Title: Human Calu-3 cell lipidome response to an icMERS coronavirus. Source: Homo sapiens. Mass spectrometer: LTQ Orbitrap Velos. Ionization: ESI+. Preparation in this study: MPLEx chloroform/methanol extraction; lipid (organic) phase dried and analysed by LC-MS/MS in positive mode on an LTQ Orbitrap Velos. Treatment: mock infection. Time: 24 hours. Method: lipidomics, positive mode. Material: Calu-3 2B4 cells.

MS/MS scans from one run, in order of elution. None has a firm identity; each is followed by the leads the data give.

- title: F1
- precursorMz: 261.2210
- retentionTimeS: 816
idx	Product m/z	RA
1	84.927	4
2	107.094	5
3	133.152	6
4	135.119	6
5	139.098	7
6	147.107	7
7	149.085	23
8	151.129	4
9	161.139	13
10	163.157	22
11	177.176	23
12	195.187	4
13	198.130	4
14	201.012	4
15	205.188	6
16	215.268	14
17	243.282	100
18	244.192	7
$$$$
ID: Ion formula C18H29O+; adduct and structure open. A better scan would help confirm this. Some main peaks are unassigned, so the spectrum may be mixed.

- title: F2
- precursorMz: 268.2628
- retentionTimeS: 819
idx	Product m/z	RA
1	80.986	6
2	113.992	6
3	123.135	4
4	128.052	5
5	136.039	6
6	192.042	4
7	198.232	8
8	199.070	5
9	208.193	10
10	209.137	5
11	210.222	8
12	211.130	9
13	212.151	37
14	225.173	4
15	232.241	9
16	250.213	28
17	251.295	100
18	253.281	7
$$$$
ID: Ion formula C17H34NO+; adduct and structure open. A better scan would help confirm this. Some main peaks are unassigned, so the spectrum may be mixed.

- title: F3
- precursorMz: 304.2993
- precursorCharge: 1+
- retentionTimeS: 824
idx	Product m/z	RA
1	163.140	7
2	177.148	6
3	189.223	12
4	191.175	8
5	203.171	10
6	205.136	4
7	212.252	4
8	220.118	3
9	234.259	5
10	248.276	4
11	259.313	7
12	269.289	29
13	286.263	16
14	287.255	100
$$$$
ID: Ion formula C21H38N+; adduct and structure open. A better scan would help confirm this. Some main peaks are unassigned, so the spectrum may be mixed.

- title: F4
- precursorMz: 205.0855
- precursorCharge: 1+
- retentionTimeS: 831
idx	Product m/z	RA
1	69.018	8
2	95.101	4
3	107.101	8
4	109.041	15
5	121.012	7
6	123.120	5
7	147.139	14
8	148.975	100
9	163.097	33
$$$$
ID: Best ion formula, uncertain: C12H13O3+. A better scan would help confirm this. Some main peaks are unassigned, so the spectrum may be mixed.

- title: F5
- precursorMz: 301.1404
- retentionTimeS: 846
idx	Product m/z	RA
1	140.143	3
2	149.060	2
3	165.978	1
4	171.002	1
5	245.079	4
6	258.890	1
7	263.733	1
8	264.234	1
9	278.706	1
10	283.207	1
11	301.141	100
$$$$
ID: [M+Na]+ of C16H22O4; a weak lead is Dibutyl phthalate, CCCCOC(=O)c1ccccc1C(=O)OCCCC or something close to it.

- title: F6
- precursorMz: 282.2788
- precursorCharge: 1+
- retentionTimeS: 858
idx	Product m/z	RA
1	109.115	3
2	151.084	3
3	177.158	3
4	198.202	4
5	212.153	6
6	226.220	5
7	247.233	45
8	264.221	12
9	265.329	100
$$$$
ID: Best ion formula, uncertain: C18H36NO+. Some main peaks are unassigned, so the spectrum may be mixed.

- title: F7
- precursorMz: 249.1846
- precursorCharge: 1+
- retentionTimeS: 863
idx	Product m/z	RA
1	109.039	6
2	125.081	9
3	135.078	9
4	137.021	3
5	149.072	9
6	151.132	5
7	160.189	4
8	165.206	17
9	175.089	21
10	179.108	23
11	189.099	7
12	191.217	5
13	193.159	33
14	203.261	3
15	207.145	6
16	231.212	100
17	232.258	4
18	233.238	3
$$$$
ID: Ion formula C16H25O2+; adduct and structure open. A better scan would help confirm this. Some main peaks are unassigned, so the spectrum may be mixed.

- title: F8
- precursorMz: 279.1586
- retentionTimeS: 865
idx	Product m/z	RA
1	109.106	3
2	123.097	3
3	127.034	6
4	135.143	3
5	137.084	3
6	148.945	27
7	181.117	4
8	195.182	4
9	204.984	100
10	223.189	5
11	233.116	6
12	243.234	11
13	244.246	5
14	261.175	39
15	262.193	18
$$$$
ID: Ion formula C16H23O4+; adduct and structure open. A better scan would help confirm this. Some main peaks are unassigned, so the spectrum may be mixed.

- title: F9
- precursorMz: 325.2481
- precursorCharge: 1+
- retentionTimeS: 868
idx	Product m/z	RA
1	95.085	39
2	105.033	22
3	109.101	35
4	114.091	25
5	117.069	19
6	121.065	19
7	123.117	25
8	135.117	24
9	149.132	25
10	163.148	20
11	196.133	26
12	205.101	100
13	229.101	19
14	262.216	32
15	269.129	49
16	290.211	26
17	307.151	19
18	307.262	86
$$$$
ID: Best ion formula, uncertain: C18H33N2O3+. A better scan would help confirm this. (p = 0.75).
Peak assignments: m/z 290.211 C18H28NO2+ | m/z 262.216 C17H28NO+ | m/z 196.133 C11H18NO2+ | m/z 163.148 C12H19+ | m/z 149.132 C11H17+ | m/z 135.117 C10H15+ | m/z 123.117 C9H15+ | m/z 121.065 C8H9O+ | m/z 117.069 C9H9+ | m/z 114.091 C6H12NO+ | m/z 109.101 C8H13+ | m/z 105.033 C7H5O+ | m/z 95.085 C7H11+

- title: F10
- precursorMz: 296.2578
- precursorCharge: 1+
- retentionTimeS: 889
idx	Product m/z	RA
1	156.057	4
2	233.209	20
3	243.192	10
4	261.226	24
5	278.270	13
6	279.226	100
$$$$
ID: Best ion formula, uncertain: C18H34NO2+. Some main peaks are unassigned, so the spectrum may be mixed.

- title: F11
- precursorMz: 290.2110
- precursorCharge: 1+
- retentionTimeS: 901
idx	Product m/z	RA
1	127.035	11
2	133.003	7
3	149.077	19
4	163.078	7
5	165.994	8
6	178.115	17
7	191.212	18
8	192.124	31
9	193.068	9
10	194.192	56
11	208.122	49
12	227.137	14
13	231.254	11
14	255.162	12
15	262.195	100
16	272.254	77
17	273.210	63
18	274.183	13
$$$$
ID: Best ion formula, uncertain: C18H28NO2+. A better scan would help confirm this. Some main peaks are unassigned, so the spectrum may be mixed.

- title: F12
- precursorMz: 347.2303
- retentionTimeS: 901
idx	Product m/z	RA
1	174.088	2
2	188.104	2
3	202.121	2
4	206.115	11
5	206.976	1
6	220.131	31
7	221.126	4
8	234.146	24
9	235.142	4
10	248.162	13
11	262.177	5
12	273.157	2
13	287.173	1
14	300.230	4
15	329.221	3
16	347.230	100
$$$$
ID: Best ion formula, uncertain: C18H32N2NaO3+. (p = 0.56).
Peak assignments: m/z 347.230 precursor | m/z 329.221 C18H30N2NaO2+ | m/z 287.173 C15H24N2NaO2+ | m/z 273.157 C14H22N2NaO2+ | m/z 262.177 C14H25NNaO2+ | m/z 248.162 C13H23NNaO2+ | m/z 235.142 C11H20N2NaO2+ | m/z 234.146 C12H21NNaO2+ | m/z 221.126 C10H18N2NaO2+ | m/z 220.131 C11H19NNaO2+ | m/z 206.115 C10H17NNaO2+ | m/z 202.121 C11H17NNaO+ | m/z 188.104 C10H15NNaO+ | m/z 174.088 C9H13NNaO+

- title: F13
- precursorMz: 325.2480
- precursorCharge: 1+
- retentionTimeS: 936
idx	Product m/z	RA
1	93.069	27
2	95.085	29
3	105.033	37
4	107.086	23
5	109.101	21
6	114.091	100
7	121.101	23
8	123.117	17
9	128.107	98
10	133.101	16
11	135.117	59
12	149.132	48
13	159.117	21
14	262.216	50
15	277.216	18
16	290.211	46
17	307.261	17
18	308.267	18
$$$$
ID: Best ion formula, uncertain: C18H33N2O3+. A better scan would help confirm this. (p = 0.70).
Peak assignments: m/z 290.211 C18H28NO2+ | m/z 262.216 C17H28NO+ | m/z 159.117 C12H15+ | m/z 149.132 C11H17+ | m/z 135.117 C10H15+ | m/z 133.101 C10H13+ | m/z 128.107 C7H14NO+ | m/z 123.117 C9H15+ | m/z 121.101 C9H13+ | m/z 114.091 C6H12NO+ | m/z 109.101 C8H13+ | m/z 107.086 C8H11+ | m/z 105.033 C7H5O+ | m/z 95.085 C7H11+ | m/z 93.069 C7H9+

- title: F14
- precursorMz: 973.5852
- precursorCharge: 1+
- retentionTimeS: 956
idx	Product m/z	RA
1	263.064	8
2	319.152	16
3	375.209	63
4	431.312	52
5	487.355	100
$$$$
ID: Best ion formula, uncertain: C58H87O8P2+. A better scan would help confirm this. (p = 0.82).
Peak assignments: m/z 375.209 C22H32O3P+
Structure candidates for C29H43O4P [2M+H]+, most likely first: CC(C)(C)c1cc2c(c(C(C)(C)C)c1)OP(=O)(O)Oc1c(cc(C(C)(C)C)cc1C(C)(C)C)C2 (30%) | something else (70%)

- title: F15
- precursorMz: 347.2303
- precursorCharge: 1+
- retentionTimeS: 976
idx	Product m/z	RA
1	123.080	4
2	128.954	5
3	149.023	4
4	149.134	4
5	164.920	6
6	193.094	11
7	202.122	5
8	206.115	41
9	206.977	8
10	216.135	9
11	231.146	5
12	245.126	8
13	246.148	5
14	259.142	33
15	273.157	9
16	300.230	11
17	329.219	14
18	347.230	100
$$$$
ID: Likely formula C18H32N2O3 ([M+Na]+, ion C18H32N2NaO3+). A better scan would help confirm this. (p = 0.88).
Peak assignments: m/z 347.230 precursor | m/z 329.219 C18H30N2NaO2+ | m/z 273.157 C14H22N2NaO2+ | m/z 259.142 C13H20N2NaO2+ | m/z 246.148 C15H20NO2+ | m/z 245.126 C12H18N2NaO2+ | m/z 231.146 C12H20N2NaO+ | m/z 216.135 C12H19NNaO+ | m/z 206.115 C10H17NNaO2+ | m/z 193.094 C8H14N2NaO2+ | m/z 149.023 C8H5O3+ | m/z 123.080 C8H11O+

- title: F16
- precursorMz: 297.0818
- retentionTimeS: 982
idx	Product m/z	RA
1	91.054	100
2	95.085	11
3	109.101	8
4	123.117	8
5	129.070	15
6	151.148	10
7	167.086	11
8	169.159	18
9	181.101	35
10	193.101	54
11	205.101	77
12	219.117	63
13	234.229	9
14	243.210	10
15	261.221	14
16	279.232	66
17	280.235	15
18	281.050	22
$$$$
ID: By mass alone: 95.085 C7H11+, 91.054 C7H7+. Often a marker: 91.054 (benzyl or tropylium); isomers are possible.

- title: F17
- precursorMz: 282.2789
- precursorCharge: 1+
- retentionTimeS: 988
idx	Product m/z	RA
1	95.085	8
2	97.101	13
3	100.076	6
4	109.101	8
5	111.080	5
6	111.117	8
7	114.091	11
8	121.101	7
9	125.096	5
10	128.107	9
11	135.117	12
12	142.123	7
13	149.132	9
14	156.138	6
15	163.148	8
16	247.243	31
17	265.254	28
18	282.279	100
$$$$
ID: Ion formula C18H36NO+; adduct and structure open. Likely class: Fatty Acyls. (p = 1.00).
Peak assignments: m/z 282.279 precursor | m/z 265.254 C18H33O+ | m/z 156.138 C9H18NO+ | m/z 149.132 C11H17+ | m/z 142.123 C8H16NO+ | m/z 135.117 C10H15+ | m/z 128.107 C7H14NO+ | m/z 125.096 C8H13O+ | m/z 121.101 C9H13+ | m/z 114.091 C6H12NO+ | m/z 111.117 C8H15+ | m/z 111.080 C7H11O+ | m/z 109.101 C8H13+ | m/z 100.076 C5H10NO+ | m/z 97.101 C7H13+ | m/z 95.085 C7H11+

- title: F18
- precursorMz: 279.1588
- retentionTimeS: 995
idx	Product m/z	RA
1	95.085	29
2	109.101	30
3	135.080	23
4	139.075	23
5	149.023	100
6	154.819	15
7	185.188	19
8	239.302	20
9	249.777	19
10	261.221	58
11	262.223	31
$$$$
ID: Likely formula C16H22O4 ([M+H]+, ion C16H23O4+). (p = 0.70).
Peak assignments: m/z 149.023 C8H5O3+ | m/z 139.075 C8H11O2+ | m/z 135.080 C9H11O+ | m/z 109.101 C8H13+ | m/z 95.085 C7H11+
Structure candidates for C16H22O4 [M+H]+, most likely first: Octyl hydrogen phthalate, CCCCCCCCOC(=O)c1ccccc1C(=O)O (15%) | Diisobutyl phthalate, CC(C)COC(=O)c1ccccc1C(=O)OCC(C)C (4%) | Dibutyl phthalate, CCCCOC(=O)c1ccccc1C(=O)OCCCC (3%) | something else (78%)

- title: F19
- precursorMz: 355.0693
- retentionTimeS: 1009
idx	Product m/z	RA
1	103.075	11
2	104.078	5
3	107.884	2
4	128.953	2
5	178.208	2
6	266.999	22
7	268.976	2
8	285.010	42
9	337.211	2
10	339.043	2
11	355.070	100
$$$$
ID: Likely siloxane background ion. (p = 0.95)

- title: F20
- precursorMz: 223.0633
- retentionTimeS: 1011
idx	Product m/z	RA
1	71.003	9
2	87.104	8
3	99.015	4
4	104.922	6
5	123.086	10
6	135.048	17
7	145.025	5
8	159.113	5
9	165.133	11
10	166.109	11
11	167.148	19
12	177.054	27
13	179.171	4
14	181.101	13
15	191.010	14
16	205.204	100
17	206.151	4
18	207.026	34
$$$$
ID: Likely siloxane background ion. A better scan would help confirm this. (p = 0.93)

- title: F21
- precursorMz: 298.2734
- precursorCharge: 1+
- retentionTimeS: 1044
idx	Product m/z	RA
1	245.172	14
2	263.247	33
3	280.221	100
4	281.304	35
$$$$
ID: Ion formula C18H36NO2+; adduct and structure open. Some main peaks are unassigned, so the spectrum may be mixed.

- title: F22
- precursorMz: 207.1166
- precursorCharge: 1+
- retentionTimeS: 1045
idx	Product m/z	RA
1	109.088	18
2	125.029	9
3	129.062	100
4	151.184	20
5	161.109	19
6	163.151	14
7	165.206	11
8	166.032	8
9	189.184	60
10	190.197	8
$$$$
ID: Ion formula C16H15+; adduct and structure open. A better scan would help confirm this. Some main peaks are unassigned, so the spectrum may be mixed.

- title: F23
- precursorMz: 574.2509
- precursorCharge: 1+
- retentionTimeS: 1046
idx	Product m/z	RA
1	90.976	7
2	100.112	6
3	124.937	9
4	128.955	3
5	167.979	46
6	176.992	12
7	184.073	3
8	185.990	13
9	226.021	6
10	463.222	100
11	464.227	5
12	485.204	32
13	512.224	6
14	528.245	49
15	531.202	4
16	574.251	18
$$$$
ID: Precursor loses CH2O2 to 528.245. By mass alone: 100.112 C6H14N+.

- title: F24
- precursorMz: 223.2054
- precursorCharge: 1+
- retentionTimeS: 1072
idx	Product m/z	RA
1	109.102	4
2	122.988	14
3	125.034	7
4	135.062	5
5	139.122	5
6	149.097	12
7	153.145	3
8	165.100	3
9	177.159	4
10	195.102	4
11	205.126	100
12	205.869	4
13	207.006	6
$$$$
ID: Ion formula C15H27O+; adduct and structure open. A better scan would help confirm this. Some main peaks are unassigned, so the spectrum may be mixed.

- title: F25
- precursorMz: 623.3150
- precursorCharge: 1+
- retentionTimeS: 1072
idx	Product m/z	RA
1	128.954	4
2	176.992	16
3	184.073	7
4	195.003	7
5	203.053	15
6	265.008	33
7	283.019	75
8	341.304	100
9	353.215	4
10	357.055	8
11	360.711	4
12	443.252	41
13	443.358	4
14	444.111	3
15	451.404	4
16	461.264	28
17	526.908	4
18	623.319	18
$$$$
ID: Probably LPI 18:0, C27H53O12P, as [M+Na]+. (p = 0.73).
Peak assignments: m/z 623.319 precursor | m/z 461.264 C21H43NaO7P+ | m/z 443.252 C21H41NaO6P+ | m/z 357.055 C9H19NaO11P+ | m/z 341.304 C21H41O3+ | m/z 283.019 C6H13NaO9P+ | m/z 265.008 C6H11NaO8P+ | m/z 203.053 C6H12NaO6+ | m/z 195.003 C3H9NaO6P+ | m/z 176.992 C3H7NaO5P+
